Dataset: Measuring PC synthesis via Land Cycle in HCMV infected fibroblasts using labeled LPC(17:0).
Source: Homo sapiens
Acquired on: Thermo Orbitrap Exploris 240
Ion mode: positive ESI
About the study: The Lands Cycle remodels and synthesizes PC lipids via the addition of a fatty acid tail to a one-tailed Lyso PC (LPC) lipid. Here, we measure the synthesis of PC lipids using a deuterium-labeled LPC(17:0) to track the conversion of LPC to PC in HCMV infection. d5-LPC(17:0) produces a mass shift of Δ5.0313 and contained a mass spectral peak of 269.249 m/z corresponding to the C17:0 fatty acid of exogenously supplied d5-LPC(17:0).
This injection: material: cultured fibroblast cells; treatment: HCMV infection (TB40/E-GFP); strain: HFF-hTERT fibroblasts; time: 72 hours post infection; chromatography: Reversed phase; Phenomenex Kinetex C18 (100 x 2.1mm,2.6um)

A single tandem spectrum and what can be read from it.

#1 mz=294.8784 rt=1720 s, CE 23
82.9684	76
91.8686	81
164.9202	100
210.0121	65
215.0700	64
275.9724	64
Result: Likely inorganic or metal-containing ion. (p = 0.65) The spectrum may be mixed.
